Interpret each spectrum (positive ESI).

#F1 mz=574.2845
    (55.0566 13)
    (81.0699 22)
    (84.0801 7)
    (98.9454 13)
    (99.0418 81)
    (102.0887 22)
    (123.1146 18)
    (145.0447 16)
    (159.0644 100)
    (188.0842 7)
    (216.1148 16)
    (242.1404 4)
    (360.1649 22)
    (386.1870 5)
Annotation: By mass alone: 159.0644 C7H11O4+, 84.0801 C5H10N+, 81.0699 C6H9+. RT 1030 s.

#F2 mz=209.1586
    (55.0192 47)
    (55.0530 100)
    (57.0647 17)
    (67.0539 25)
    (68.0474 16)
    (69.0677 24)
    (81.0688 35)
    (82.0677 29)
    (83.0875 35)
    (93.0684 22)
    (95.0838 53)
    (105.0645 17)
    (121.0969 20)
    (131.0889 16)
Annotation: By mass alone: 121.0969 C4H13N2O2+. RT 1216 s.

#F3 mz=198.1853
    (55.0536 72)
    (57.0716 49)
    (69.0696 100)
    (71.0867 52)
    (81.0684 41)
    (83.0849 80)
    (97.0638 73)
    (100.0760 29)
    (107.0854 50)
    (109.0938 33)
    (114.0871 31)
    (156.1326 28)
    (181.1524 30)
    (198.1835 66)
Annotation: Formula candidates: C12H24NO+, score 0.49. By mass alone: 83.0849 C6H11+, 69.0696 C5H9+, 55.0536 C4H7+. RT 1221 s.

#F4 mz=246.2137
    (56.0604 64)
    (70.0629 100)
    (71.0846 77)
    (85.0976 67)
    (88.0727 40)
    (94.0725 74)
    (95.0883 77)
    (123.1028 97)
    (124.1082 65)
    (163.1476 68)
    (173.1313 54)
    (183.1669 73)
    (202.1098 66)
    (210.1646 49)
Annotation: Not annotated. RT 1232 s.

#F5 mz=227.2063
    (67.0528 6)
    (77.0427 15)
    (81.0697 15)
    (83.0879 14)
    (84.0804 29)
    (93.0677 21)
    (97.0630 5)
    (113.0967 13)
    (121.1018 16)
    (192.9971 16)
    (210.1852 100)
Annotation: Unassigned. RT 1295 s.

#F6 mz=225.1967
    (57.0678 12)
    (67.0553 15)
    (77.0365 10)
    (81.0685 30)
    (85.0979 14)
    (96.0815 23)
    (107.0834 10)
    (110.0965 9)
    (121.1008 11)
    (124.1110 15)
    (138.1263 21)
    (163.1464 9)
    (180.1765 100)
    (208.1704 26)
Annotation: Ion formula probably C13H25N2O+. The call may need more than this one scan. RT 1340 s.

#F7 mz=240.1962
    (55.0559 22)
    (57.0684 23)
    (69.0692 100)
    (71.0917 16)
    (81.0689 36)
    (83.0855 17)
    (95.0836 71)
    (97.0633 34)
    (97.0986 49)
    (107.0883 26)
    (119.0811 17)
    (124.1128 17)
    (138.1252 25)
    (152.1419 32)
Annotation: The ion is C14H26NO2+. Much of the strong signal is not assigned to this ion. RT 1348 s.

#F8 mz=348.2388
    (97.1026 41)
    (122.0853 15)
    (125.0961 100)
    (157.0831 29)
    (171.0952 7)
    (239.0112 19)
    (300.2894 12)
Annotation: Ion formula probably C17H34NO6+. RT 1463 s.

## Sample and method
Organism or sample type: Vibrio cholerae
Acquired on: 6530A Q-TOF LC/MS
Study design: Untargeted metabolomics of Vibrio cholerae grown as planktonic cells or biofilm and exposed to a sublethal dose of silver nanoparticles or left unexposed. The design has four groups (growth mode by AgNP exposure) to test whether the metabolic response depends on growth mode.
This injection: strain: O1 El Tor A1552 smooth variant; medium: Lysogeny Broth
Title: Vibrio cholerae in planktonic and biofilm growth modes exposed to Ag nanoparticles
